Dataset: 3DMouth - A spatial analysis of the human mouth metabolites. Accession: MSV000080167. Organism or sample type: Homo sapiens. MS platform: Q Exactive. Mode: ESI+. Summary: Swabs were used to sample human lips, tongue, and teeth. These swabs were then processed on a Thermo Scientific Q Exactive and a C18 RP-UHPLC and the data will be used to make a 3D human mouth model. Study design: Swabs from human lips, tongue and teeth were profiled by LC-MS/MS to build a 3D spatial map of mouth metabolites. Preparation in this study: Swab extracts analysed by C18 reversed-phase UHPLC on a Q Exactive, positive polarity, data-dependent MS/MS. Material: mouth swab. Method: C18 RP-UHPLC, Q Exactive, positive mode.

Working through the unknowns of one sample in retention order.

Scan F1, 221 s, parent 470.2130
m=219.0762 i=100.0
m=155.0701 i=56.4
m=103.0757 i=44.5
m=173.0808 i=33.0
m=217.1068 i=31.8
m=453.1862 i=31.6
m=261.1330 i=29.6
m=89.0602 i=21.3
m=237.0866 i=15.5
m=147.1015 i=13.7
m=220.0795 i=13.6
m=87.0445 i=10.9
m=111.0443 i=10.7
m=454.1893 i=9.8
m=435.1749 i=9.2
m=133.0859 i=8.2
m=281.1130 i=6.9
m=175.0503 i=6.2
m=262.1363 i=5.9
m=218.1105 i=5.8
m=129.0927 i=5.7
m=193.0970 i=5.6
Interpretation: Precursor loses NH3 to 453.1862. By mass alone: 89.0602 C4H9O2+, 87.0445 C4H7O2+. Often a marker: 89.0602 (polyethylene glycol unit); isomers are possible. Candidate ion formulas, none certain: C24H33NNaO7+ (score 0.23, explains 100%); C22H36N3O4S2+ (score 0.13, explains 100%); C25H32N3O4S+ (score 0.10, explains 100%). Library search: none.

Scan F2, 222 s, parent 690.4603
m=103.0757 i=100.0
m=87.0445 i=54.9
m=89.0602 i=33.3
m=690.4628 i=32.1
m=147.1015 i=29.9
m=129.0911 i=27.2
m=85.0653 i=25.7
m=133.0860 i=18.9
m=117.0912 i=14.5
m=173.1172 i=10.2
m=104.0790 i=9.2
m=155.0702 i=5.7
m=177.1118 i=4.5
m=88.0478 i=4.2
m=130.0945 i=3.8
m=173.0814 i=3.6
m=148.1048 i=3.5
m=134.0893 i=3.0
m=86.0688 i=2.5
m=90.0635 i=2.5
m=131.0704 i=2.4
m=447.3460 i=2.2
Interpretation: Best ion formula, uncertain: C32H68NO14+.
Peaks:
- m/z 690.4628 C32H68NO14+ (precursor)
- m/z 177.1118 C8H17O4+
- m/z 173.1172 C9H17O3+
- m/z 147.1015 C7H15O3+
- m/z 129.0911 C7H13O2+
- m/z 117.0912 C6H13O2+
- m/z 103.0757 C5H11O2+
- m/z 89.0602 C4H9O2+
- m/z 87.0445 C4H7O2+
- m/z 85.0653 C5H9O+

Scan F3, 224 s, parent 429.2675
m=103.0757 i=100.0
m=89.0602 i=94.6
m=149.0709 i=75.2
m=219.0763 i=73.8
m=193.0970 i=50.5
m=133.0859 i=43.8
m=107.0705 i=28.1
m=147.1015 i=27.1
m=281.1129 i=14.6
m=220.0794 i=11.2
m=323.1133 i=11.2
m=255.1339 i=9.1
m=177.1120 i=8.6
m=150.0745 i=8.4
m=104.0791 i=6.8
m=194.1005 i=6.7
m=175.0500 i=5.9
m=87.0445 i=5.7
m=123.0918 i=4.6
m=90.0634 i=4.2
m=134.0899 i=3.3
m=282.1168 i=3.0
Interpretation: Ion C19H41O10+, likely [M+H]+ of C19H40O10; structure open. Class: Organooxygen compounds.
Peaks:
- m/z 177.1120 C8H17O4+
- m/z 147.1015 C7H15O3+
- m/z 107.0705 C4H11O3+
- m/z 103.0757 C5H11O2+
- m/z 89.0602 C4H9O2+
- m/z 87.0445 C4H7O2+
Chance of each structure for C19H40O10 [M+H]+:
- nonaethylene glycol monomethyl ether, COCCOCCOCCOCCOCCOCCOCCOCCOCCO, p=0.27
- other, p=0.73

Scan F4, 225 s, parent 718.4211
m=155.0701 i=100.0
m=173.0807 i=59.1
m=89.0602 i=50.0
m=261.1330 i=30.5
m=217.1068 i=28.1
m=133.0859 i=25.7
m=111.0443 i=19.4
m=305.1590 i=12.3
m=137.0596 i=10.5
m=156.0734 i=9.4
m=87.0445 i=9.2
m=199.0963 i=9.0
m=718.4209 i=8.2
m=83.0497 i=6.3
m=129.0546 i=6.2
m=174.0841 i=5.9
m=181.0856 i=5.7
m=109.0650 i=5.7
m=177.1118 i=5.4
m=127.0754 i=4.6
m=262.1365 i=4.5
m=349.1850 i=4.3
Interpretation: Ion C32H64NO16+, likely [M+NH4]+ of C32H60O16; structure open.
Peaks:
- m/z 718.4209 C32H64NO16+ (precursor)
- m/z 305.1590 C14H25O7+
- m/z 261.1330 C12H21O6+
- m/z 217.1068 C10H17O5+
- m/z 199.0963 C10H15O4+
- m/z 181.0856 C10H13O3+
- m/z 177.1118 C8H17O4+
- m/z 137.0596 C8H9O2+
- m/z 129.0546 C6H9O3+
- m/z 127.0754 C7H11O2+
- m/z 111.0443 C6H7O2+
- m/z 109.0650 C7H9O+
- m/z 89.0602 C4H9O2+
- m/z 87.0445 C4H7O2+
- m/z 83.0497 C5H7O+

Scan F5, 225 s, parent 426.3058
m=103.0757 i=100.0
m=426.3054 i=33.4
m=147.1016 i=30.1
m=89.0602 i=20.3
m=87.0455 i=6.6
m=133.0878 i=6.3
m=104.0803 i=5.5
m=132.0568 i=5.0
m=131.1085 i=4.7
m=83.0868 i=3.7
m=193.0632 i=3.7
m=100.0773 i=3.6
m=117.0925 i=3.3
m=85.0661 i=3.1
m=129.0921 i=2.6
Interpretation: Ion C20H44NO8+, likely [M+NH4]+ of C20H40O8; structure open.
Peaks:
- m/z 426.3054 C20H44NO8+ (precursor)
- m/z 147.1016 C7H15O3+
- m/z 131.1085 C7H15O2+
- m/z 103.0757 C5H11O2+
- m/z 89.0602 C4H9O2+
- m/z 87.0455 C4H7O2+

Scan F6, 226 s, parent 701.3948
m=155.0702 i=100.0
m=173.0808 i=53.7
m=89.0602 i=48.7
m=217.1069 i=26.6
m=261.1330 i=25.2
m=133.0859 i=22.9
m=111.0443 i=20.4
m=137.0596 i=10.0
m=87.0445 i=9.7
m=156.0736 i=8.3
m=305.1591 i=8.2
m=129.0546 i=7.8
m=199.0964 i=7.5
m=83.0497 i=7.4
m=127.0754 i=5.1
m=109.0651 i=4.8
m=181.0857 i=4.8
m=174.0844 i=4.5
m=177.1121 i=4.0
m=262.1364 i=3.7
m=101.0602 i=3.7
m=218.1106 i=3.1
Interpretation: Best ion formula, uncertain: C32H61O16+.
Peaks:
- m/z 305.1591 C14H25O7+
- m/z 261.1330 C12H21O6+
- m/z 217.1069 C10H17O5+
- m/z 199.0964 C10H15O4+
- m/z 181.0857 C10H13O3+
- m/z 137.0596 C8H9O2+
- m/z 129.0546 C6H9O3+
- m/z 127.0754 C7H11O2+
- m/z 111.0443 C6H7O2+
- m/z 109.0651 C7H9O+
- m/z 89.0602 C4H9O2+
- m/z 87.0445 C4H7O2+
- m/z 83.0497 C5H7O+

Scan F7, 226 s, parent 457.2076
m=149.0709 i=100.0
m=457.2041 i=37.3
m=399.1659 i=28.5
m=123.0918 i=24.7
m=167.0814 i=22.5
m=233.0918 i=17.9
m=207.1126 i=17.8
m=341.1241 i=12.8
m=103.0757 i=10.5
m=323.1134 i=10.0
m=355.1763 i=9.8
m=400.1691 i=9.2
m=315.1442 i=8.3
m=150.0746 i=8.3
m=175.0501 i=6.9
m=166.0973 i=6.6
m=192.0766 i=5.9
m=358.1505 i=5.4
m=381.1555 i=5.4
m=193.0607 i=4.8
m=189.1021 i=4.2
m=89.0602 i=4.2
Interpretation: Best ion formula, uncertain: C20H34NaO10+. This ion alone may not settle the call. Much of the strong signal is not assigned to this ion.

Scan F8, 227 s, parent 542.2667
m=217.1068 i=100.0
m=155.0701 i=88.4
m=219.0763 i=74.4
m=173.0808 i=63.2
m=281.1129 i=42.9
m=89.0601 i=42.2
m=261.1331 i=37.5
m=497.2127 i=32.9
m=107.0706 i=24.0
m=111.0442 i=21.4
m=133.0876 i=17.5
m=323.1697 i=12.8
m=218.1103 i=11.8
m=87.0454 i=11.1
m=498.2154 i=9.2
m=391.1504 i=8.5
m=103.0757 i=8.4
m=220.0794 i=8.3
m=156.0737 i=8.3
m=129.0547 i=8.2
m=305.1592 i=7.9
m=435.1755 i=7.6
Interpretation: Precursor loses C2H7N to 497.2127. By mass alone: 89.0601 C4H9O2+, 87.0454 C4H7O2+. Often a marker: 89.0601 (polyethylene glycol unit); isomers are possible. No formula scored well. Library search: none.

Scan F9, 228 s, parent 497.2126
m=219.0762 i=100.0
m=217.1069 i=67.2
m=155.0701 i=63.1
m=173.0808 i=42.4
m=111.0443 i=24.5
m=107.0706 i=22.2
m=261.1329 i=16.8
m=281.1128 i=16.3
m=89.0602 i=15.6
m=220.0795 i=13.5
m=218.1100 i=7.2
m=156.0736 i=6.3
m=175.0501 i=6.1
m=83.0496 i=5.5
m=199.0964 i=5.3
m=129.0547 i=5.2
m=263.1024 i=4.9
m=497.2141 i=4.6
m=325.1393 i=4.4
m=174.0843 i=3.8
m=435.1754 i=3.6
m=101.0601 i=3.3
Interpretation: Probably not a sample metabolite as such: magnesium adduct ion, MgC17H37N4O9S+.

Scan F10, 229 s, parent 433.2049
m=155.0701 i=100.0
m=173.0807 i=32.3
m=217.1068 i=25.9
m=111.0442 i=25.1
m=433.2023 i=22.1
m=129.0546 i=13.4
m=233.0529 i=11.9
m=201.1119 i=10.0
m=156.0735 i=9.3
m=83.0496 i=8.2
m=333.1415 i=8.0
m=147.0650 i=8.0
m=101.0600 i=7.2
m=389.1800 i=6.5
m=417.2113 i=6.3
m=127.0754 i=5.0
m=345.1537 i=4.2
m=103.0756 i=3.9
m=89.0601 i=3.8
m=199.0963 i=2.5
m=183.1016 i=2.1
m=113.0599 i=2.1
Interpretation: [M+H]+ of C20H32O10; best candidate, uncertain: 1,4,7,14,17,20-hexaoxacyclohexacosane-8,13,21,26-tetrone, O=C1CCCCC(=O)OCCOCCOC(=O)CCCCC(=O)OCCOCCO1.
Peaks:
- m/z 389.1800 C18H29O9+ (C2H4O lost)
- m/z 345.1537 C16H25O8+ (C4H8O2 lost)
- m/z 233.0529 C5H13O10+
- m/z 217.1068 C10H17O5+
- m/z 201.1119 C10H17O4+
- m/z 147.0650 C6H11O4+
- m/z 129.0546 C6H9O3+
- m/z 127.0754 C7H11O2+
- m/z 111.0442 C6H7O2+
- m/z 101.0600 C5H9O2+
- m/z 83.0496 C5H7O+
Chance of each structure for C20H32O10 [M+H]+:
- 1,4,7,14,17,20-hexaoxacyclohexacosane-8,13,21,26-tetrone, O=C1CCCCC(=O)OCCOCCOC(=O)CCCCC(=O)OCCOCCO1, p=0.65
- other, p=0.35

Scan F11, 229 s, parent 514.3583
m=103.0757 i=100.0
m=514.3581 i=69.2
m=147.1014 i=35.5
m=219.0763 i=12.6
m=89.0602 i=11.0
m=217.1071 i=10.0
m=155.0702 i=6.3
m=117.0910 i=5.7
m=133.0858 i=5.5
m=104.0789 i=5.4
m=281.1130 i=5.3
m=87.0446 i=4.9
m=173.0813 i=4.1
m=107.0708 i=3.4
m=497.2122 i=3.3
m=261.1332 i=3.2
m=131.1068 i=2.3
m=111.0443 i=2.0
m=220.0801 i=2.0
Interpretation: Best ion formula, uncertain: C24H52NO10+. This ion alone may not settle the call.
Peaks:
- m/z 514.3581 C24H52NO10+ (precursor)
- m/z 217.1071 C10H17O5+
- m/z 147.1014 C7H15O3+
- m/z 117.0910 C6H13O2+
- m/z 103.0757 C5H11O2+
- m/z 89.0602 C4H9O2+
- m/z 87.0446 C4H7O2+

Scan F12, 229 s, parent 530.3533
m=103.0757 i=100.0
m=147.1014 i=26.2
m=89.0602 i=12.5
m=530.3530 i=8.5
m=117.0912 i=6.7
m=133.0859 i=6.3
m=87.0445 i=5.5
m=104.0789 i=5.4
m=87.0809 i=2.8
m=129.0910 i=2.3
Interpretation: [M+NH4]+ of C24H48O11; best candidate, uncertain: C=CCOCCOCCOCCOCCOCCOCCOCCOCCOCCOCCOC.
Peaks:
- m/z 530.3530 C24H52NO11+ (precursor)
- m/z 147.1014 C7H15O3+
- m/z 117.0912 C6H13O2+
- m/z 103.0757 C5H11O2+
- m/z 89.0602 C4H9O2+
- m/z 87.0445 C4H7O2+
Chance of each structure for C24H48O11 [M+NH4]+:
- C=CCOCCOCCOCCOCCOCCOCCOCCOCCOCCOCCOC, p=0.55
- C=COCCCOCCOCCOCCOCCOCCOCCOCCOCCOCCOC, p=0.03
- other, p=0.42

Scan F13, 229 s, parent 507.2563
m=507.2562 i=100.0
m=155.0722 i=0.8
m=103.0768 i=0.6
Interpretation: Ion C22H44KO10+, likely [M+K]+ of C22H44O10; structure open. This ion alone may not settle the call.
Peaks:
- m/z 507.2562 C22H44KO10+ (precursor)
- m/z 103.0768 C5H11O2+

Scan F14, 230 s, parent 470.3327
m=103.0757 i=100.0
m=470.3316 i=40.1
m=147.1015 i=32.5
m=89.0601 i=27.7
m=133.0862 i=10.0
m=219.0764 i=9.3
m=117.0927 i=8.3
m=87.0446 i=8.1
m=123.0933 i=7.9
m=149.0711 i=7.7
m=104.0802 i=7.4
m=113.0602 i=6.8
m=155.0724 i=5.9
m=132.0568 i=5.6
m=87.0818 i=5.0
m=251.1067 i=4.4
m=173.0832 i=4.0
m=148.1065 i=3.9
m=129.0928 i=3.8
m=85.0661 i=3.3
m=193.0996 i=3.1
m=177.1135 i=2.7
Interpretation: By mass alone: 123.0933 C7H11N2+, 89.0601 C4H9O2+, 87.0446 C4H7O2+. Often a marker: 89.0601 (polyethylene glycol unit); isomers are possible. No formula scored well. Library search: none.

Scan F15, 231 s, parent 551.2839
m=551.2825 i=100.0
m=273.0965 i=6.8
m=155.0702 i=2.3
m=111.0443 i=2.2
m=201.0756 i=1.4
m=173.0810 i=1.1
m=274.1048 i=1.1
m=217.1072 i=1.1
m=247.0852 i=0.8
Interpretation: Ion C24H48KO11+, likely [M+K]+ of C24H48O11; structure open. This ion alone may not settle the call.
Peaks:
- m/z 551.2825 C24H48KO11+ (precursor)
- m/z 273.0965 C12H17O7+
- m/z 217.1072 C10H17O5+
- m/z 201.0756 C9H13O5+
- m/z 111.0443 C6H7O2+

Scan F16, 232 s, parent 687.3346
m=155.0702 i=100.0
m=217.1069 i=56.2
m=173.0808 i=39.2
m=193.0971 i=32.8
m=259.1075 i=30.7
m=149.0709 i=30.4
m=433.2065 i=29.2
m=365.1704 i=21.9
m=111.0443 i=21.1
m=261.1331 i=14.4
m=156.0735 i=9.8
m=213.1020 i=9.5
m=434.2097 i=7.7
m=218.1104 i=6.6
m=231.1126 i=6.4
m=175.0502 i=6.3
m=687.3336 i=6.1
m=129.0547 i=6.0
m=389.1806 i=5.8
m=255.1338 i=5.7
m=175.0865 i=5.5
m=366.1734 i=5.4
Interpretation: Best ion formula, uncertain: C32H51N2O14+.
Peaks:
- m/z 687.3336 C32H51N2O14+ (precursor)
- m/z 365.1704 C18H25N2O6+
- m/z 261.1331 C12H21O6+
- m/z 259.1075 C14H15N2O3+
- m/z 255.1338 C12H19N2O4+
- m/z 231.1126 C13H15N2O2+
- m/z 217.1069 C10H17O5+
- m/z 213.1020 C13H13N2O+
- m/z 193.0971 C10H13N2O2+
- m/z 175.0502 C9H7N2O2+
- m/z 149.0709 C8H9N2O+
- m/z 129.0547 C6H9O3+
- m/z 111.0443 C6H7O2+

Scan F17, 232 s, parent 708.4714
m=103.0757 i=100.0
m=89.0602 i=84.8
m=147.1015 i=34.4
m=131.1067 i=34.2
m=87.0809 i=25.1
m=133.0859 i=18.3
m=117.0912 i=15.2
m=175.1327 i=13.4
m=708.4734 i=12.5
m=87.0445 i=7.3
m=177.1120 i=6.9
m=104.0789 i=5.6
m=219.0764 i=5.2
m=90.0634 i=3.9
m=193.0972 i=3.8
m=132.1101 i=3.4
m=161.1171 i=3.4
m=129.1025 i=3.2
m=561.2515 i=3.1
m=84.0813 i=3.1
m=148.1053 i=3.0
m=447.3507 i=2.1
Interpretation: Ion C32H70NO15+, likely [M+NH4]+ of C32H66O15; structure open.
Peaks:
- m/z 708.4734 C32H70NO15+ (precursor)
- m/z 177.1120 C8H17O4+
- m/z 175.1327 C9H19O3+
- m/z 147.1015 C7H15O3+
- m/z 131.1067 C7H15O2+
- m/z 117.0912 C6H13O2+
- m/z 103.0757 C5H11O2+
- m/z 89.0602 C4H9O2+
- m/z 87.0809 C5H11O+
- m/z 87.0445 C4H7O2+

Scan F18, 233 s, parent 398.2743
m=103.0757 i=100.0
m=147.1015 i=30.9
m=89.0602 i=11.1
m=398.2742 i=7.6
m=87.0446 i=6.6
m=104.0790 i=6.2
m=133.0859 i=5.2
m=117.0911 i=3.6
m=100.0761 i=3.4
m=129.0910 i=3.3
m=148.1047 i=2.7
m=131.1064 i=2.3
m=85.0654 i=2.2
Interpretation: [M+NH4]+ of C18H36O8; best candidate, uncertain: C=CCOCCOCCOCCOCCOCCOCCOCCOC.
Peaks:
- m/z 398.2742 C18H40NO8+ (precursor)
- m/z 147.1015 C7H15O3+
- m/z 103.0757 C5H11O2+
- m/z 89.0602 C4H9O2+
- m/z 87.0446 C4H7O2+
Chance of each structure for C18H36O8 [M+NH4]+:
- C=CCOCCOCCOCCOCCOCCOCCOCCOC, p=0.67
- other, p=0.33

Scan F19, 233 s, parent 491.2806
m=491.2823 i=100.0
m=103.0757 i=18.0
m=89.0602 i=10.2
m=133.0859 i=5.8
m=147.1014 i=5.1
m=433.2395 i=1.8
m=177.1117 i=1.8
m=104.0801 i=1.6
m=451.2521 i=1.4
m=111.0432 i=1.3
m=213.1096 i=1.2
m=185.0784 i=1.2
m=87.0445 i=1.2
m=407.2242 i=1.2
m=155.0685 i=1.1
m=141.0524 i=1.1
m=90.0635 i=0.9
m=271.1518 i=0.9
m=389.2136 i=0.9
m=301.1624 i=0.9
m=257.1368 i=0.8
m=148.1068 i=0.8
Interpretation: Best ion formula, uncertain: C22H44NaO10+.
Peaks:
- m/z 491.2823 C22H44NaO10+ (precursor)
- m/z 301.1624 C13H26NaO6+ (C9H18O4 lost)
- m/z 271.1518 C12H24NaO5+
- m/z 213.1096 C9H18NaO4+
- m/z 185.0784 C7H14NaO4+
- m/z 177.1117 C8H17O4+
- m/z 147.1014 C7H15O3+
- m/z 141.0524 C5H10NaO3+
- m/z 103.0757 C5H11O2+
- m/z 89.0602 C4H9O2+
- m/z 87.0445 C4H7O2+

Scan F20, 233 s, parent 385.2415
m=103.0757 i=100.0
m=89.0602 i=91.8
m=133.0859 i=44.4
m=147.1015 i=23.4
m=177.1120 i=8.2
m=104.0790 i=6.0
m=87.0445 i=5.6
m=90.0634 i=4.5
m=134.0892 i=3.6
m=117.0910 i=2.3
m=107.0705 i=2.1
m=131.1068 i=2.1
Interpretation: [M+H]+ of C17H36O9; best candidate, uncertain: COCCOCCOCCOCCOCCOCCOCCOCCO.
Peaks:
- m/z 177.1120 C8H17O4+
- m/z 147.1015 C7H15O3+
- m/z 103.0757 C5H11O2+
- m/z 89.0602 C4H9O2+
- m/z 87.0445 C4H7O2+
Chance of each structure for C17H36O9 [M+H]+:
- COCCOCCOCCOCCOCCOCCOCCOCCO, p=0.53
- other, p=0.47

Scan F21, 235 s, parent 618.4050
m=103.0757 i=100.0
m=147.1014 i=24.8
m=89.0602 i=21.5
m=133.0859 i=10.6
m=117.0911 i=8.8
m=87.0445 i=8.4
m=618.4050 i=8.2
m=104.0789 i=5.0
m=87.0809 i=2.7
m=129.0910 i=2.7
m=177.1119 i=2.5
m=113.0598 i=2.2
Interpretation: [M+NH4]+ of C28H56O13; best candidate, uncertain: C=CCOCCOCCOCCOCCOCCOCCOCCOCCOCCOCCOCCOCCOC.
Peaks:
- m/z 618.4050 C28H60NO13+ (precursor)
- m/z 147.1014 C7H15O3+
- m/z 117.0911 C6H13O2+
- m/z 103.0757 C5H11O2+
- m/z 89.0602 C4H9O2+
- m/z 87.0445 C4H7O2+
Chance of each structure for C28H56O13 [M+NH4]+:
- C=CCOCCOCCOCCOCCOCCOCCOCCOCCOCCOCCOCCOCCOC, p=0.57
- COCCOCCOCCOCCOCCOCCOCCOCCOCCOCCOCCOC1CCCCO1, p=0.05
- C=COCCCOCCOCCOCCOCCOCCOCCOCCOCCOCCOCCOCCOC, p=0.03
- other, p=0.35

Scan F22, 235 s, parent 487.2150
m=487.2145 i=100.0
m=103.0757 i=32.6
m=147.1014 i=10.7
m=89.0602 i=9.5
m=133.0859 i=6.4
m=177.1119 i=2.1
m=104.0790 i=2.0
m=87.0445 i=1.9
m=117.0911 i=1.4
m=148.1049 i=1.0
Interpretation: Ion C21H36NaO11+, likely [M+Na]+ of C21H36O11; structure open. This ion alone may not settle the call.
Peaks:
- m/z 487.2145 C21H36NaO11+ (precursor)
- m/z 177.1119 C8H17O4+
- m/z 147.1014 C7H15O3+
- m/z 117.0911 C6H13O2+
- m/z 103.0757 C5H11O2+
- m/z 89.0602 C4H9O2+
- m/z 87.0445 C4H7O2+
